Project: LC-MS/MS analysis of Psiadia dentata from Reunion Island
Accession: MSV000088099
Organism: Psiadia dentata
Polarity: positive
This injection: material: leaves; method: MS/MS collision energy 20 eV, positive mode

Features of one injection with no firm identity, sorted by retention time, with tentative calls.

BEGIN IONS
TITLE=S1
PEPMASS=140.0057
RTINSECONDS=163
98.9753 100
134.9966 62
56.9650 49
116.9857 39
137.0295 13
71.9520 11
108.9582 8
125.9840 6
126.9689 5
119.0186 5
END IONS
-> Reads as inorganic or metal-containing ion. (p = 0.80)

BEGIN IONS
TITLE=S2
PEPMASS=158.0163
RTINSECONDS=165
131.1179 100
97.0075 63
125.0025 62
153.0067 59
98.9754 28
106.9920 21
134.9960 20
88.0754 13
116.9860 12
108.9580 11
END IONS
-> Likely calcium adduct ion: CaC7H6N2+. (p = 0.55)

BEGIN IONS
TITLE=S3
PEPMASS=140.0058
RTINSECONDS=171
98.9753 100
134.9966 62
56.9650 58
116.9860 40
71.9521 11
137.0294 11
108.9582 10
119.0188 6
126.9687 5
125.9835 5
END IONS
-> Reads as inorganic or metal-containing ion. (p = 0.80)

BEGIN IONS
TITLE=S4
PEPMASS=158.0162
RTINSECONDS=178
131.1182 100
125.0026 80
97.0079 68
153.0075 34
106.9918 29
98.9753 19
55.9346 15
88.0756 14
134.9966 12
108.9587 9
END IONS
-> Likely calcium adduct ion: CaC7H6N2+. (p = 0.55)

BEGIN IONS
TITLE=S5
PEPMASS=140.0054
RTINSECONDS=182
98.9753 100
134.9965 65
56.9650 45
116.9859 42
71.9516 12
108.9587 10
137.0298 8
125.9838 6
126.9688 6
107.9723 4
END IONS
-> Reads as inorganic or metal-containing ion. (p = 0.80)

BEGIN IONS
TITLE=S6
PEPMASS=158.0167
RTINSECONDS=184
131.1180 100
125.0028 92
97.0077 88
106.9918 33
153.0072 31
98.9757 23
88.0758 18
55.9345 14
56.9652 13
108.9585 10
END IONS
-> Likely calcium adduct ion: CaC7H6N2+. (p = 0.55)

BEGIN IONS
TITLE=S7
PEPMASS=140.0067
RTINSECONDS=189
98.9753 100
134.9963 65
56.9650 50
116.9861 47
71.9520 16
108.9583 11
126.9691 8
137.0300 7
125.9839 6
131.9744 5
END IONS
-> Reads as inorganic or metal-containing ion. (p = 0.65)

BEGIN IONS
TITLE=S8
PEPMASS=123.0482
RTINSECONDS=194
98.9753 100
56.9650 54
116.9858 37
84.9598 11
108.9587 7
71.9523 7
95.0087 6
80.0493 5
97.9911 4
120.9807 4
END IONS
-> Likely calcium adduct ion: CaC6H11+. (p = 0.74)

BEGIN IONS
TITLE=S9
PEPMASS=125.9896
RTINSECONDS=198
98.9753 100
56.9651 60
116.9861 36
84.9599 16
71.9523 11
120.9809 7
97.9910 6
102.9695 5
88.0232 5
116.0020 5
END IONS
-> Reads as inorganic or metal-containing ion. (p = 0.80)

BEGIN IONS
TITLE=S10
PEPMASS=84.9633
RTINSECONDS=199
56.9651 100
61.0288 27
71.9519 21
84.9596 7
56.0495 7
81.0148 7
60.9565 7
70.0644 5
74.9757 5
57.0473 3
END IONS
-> Reads as inorganic or metal-containing ion. (p = 0.80)

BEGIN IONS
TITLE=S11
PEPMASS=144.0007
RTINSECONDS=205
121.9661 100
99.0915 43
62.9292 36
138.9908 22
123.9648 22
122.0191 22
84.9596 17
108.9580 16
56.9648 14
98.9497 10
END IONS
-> Reads as inorganic or metal-containing ion. This scan alone may not settle the call. (p = 0.78)

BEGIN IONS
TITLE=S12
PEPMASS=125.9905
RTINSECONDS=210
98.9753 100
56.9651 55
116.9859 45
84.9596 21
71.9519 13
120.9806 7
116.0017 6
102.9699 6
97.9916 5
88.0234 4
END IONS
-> Reads as inorganic or metal-containing ion. (p = 0.80)

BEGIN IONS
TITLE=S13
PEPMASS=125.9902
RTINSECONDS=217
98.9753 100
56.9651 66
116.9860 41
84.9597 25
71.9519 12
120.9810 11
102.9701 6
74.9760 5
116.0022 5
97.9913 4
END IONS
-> Reads as inorganic or metal-containing ion. (p = 0.80)

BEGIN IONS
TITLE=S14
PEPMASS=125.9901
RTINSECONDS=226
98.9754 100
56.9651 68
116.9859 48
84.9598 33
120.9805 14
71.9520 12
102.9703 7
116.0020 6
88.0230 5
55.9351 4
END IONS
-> Reads as inorganic or metal-containing ion. (p = 0.80)

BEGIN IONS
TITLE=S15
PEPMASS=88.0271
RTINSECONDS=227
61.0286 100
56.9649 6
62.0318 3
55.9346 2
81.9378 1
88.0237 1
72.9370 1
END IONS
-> Reads as inorganic or metal-containing ion. This scan alone may not settle the call. (p = 0.68)
